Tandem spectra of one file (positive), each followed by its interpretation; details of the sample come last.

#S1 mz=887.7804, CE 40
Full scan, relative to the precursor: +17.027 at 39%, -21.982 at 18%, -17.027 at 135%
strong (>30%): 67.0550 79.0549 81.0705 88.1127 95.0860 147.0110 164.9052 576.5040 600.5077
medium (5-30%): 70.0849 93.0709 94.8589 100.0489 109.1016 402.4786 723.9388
By mass alone: 109.1016 C8H13+, 95.0860 C7H11+, 93.0709 C7H9+, 88.1127 C5H14N+, 81.0705 C6H9+, 79.0549 C6H7+, 67.0550 C5H7+. RT = 15.8 min

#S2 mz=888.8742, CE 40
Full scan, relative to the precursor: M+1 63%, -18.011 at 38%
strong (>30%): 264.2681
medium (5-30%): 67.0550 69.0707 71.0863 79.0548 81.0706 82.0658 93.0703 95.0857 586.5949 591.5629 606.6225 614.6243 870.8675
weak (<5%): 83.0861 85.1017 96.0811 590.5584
Ion C58H114NO4+, likely [M+H]+ of C58H113NO4; structure open. Likely class: Fatty Acyls. Estimated probability 0.90. RT = 16.6 min.
Peak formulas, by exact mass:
67.0550: C5H7+
69.0707: C5H9+
71.0863: C5H11+
79.0548: C6H7+
81.0706: C6H9+
82.0658: C5H8N+
85.1017: C6H13+
93.0703: C7H9+
95.0857: C7H11+
96.0811: C6H10N+
264.2681: C18H34N+
586.5949: C40H76NO+
606.6225: C40H80NO2+
614.6243: C42H80NO+
870.8675: C58H112NO3+ (H2O lost)
Candidates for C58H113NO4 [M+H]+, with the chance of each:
0.20 CCCCCCCCCCCCCC=CC(O)C(COC(=O)CCCCCCCCCCCCCCC)NC(=O)CCCCCCCCCCCCCCCCCCCCCCC (in silico)
0.80 not listed

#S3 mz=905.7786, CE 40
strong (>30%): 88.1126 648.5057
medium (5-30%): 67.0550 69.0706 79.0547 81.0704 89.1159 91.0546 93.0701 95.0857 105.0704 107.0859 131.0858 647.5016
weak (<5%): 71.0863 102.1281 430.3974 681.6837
By mass alone: 131.0858 C10H11+, 107.0859 C8H11+, 105.0704 C8H9+, 95.0857 C7H11+, 93.0701 C7H9+, 91.0546 C7H7+, 88.1126 C5H14N+, 81.0704 C6H9+, 79.0547 C6H7+, 69.0706 C5H9+, 67.0550 C5H7+. The spectrum may be mixed. RT = 16.0 min

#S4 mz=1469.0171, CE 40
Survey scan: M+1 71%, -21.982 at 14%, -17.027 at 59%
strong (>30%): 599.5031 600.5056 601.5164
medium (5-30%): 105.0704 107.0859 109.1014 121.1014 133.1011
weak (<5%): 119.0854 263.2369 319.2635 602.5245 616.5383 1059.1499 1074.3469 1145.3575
Composition C81H148NO17P2+; not identified further. Much of the strong signal is not assigned to this ion. RT = 16.0 min

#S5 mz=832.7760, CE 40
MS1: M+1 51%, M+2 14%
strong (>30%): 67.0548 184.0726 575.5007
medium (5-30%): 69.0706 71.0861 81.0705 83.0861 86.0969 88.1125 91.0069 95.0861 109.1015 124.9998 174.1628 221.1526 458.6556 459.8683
By mass alone: 109.1015 C8H13+, 95.0861 C7H11+, 88.1125 C5H14N+, 86.0969 C5H12N+, 83.0861 C6H11+, 81.0705 C6H9+, 71.0861 C5H11+, 69.0706 C5H9+, 67.0548 C5H7+. RT = 16.5 min

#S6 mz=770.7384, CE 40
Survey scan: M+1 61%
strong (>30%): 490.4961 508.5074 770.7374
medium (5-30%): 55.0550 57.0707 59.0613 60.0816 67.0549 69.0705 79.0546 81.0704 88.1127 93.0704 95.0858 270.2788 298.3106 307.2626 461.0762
By mass alone: 95.0858 C7H11+, 93.0704 C7H9+, 88.1127 C5H14N+, 81.0704 C6H9+, 79.0546 C6H7+, 69.0705 C5H9+, 67.0549 C5H7+, 60.0816 C3H10N+, 59.0613 C2H7N2+, 57.0707 C4H9+, 55.0550 C4H7+. RT = 16.0 min

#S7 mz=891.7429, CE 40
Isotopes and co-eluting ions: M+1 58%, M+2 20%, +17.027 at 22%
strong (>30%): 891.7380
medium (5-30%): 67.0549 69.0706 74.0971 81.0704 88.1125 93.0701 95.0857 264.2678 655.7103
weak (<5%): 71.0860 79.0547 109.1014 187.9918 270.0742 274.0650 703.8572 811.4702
Tentative composition C56H100NaO6+. RT = 16.0 min.
Peak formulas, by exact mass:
67.0549: C5H7+
69.0706: C5H9+
71.0860: C5H11+
79.0547: C6H7+
81.0704: C6H9+
93.0701: C7H9+
95.0857: C7H11+
109.1014: C8H13+
891.7380: C56H100NaO6+ (precursor)

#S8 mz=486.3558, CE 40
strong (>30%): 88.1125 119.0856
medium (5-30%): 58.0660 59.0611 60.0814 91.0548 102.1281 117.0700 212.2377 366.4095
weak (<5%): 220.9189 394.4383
By mass alone: 119.0856 C9H11+, 117.0700 C9H9+, 102.1281 C6H16N+, 91.0548 C7H7+, 88.1125 C5H14N+, 60.0814 C3H10N+, 59.0611 C2H7N2+, 58.0660 C3H8N+. Candidate ion formulas, none certain: C30H48NO4+ 0.44. The spectrum may be mixed. RT = 17.4 min

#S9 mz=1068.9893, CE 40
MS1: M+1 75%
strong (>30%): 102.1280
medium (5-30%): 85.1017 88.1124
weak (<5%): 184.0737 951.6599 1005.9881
Tentative composition C69H130NO6+. This spectrum alone may not be enough to confirm it. Estimated probability 0.60. RT = 17.0 min.
Peak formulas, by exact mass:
85.1017: C6H13+

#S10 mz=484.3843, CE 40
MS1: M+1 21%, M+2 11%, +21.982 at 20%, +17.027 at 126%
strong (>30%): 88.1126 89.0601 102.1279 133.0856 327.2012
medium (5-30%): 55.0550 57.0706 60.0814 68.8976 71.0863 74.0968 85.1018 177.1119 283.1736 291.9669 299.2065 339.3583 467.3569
Tentative composition C24H54NO8+. Likely class: Organooxygen compounds. Estimated probability 0.85. RT = 16.5 min.
Peak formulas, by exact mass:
55.0550: C4H7+
57.0706: C4H9+
71.0863: C5H11+
85.1018: C6H13+
89.0601: C4H9O2+
133.0856: C6H13O3+
177.1119: C8H17O4+
327.2012: C14H31O8+ (C10H23N lost)
467.3569: C24H51O8+ (NH3 lost)

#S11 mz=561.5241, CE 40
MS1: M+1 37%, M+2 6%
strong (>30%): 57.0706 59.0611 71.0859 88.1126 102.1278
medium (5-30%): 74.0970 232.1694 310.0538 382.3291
Tentative composition C37H69O3+. This ion alone may not settle the call. Much of the strong signal is not assigned to this ion. RT = 16.3 min

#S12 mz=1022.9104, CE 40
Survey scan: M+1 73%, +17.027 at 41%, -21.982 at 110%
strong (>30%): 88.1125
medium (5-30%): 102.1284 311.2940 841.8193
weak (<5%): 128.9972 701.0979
Tentative composition C64H121NNaO6+. This ion alone may not settle the call. Estimated probability 0.71. RT = 16.5 min.
Peak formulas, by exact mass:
88.1125: C5H14N+
102.1284: C6H16N+
311.2940: C20H39O2+

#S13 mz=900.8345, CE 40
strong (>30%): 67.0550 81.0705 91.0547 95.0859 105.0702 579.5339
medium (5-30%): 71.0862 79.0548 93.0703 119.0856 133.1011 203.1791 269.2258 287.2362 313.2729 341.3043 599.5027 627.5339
By mass alone: 133.1011 C10H13+, 119.0856 C9H11+, 105.0702 C8H9+, 95.0859 C7H11+, 93.0703 C7H9+, 91.0547 C7H7+, 81.0705 C6H9+, 79.0548 C6H7+, 71.0862 C5H11+, 67.0550 C5H7+. The spectrum may be mixed. RT = 16.3 min

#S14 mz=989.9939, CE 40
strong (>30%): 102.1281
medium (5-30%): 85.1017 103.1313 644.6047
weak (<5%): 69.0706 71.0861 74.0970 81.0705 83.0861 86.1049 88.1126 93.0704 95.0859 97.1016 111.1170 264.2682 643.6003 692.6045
By mass alone: 102.1281 C6H16N+, 85.1017 C6H13+. The spectrum may be mixed. RT = 16.6 min

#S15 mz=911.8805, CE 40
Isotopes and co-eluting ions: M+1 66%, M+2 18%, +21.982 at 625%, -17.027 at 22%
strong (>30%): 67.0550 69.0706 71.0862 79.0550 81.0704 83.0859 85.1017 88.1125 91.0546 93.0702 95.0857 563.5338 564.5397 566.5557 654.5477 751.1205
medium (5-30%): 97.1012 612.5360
By mass alone: 97.1012 C7H13+, 95.0857 C7H11+, 93.0702 C7H9+, 91.0546 C7H7+, 88.1125 C5H14N+, 85.1017 C6H13+, 83.0859 C6H11+, 81.0704 C6H9+, 79.0550 C6H7+, 71.0862 C5H11+, 69.0706 C5H9+, 67.0550 C5H7+. RT = 16.5 min

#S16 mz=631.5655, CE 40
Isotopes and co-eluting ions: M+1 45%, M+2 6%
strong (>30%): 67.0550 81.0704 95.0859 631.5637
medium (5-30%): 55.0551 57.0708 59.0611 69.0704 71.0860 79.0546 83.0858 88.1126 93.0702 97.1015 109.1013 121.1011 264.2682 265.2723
Tentative composition C41H75O4+. RT = 16.7 min.
Peak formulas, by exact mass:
55.0551: C4H7+
57.0708: C4H9+
67.0550: C5H7+
69.0704: C5H9+
71.0860: C5H11+
79.0546: C6H7+
81.0704: C6H9+
83.0858: C6H11+
93.0702: C7H9+
95.0859: C7H11+
97.1015: C7H13+
109.1013: C8H13+
121.1011: C9H13+
631.5637: C41H75O4+ (precursor)

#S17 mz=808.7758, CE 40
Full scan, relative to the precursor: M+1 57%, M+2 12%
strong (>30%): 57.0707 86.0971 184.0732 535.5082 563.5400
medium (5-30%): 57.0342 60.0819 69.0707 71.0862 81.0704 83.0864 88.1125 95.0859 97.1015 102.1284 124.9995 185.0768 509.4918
By mass alone: 102.1284 C6H16N+, 97.1015 C7H13+, 95.0859 C7H11+, 88.1125 C5H14N+, 86.0971 C5H12N+, 83.0864 C6H11+, 81.0704 C6H9+, 71.0862 C5H11+, 69.0707 C5H9+, 60.0819 C3H10N+, 57.0707 C4H9+, 57.0342 C3H5O+. RT = 16.5 min

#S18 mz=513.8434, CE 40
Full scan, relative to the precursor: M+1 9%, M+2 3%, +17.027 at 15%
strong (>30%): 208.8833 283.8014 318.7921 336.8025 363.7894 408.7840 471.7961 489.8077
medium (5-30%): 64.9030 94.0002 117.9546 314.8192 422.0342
Likely inorganic or metal-containing ion. Estimated probability 0.65. RT = 19.3 min

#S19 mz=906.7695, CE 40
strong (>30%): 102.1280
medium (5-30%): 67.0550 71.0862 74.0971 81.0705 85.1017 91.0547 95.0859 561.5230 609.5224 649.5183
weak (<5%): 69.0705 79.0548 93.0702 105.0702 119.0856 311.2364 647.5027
By mass alone: 102.1280 C6H16N+, 95.0859 C7H11+, 91.0547 C7H7+, 85.1017 C6H13+, 81.0705 C6H9+, 74.0971 C4H12N+, 71.0862 C5H11+, 67.0550 C5H7+. The spectrum may be mixed. RT = 16.1 min

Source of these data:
Organism or sample type: Mus musculus
Instrument: Thermo Q Exactive Plus Orbitrap
Treatment: transverse aortic constriction
Genotype: Fgf21 floxed control (wild type)
Material: heart
Method: positive ion mode, reversed phase C18
Time: 2 weeks post-surgery
Sample: surgery: TAC
Study: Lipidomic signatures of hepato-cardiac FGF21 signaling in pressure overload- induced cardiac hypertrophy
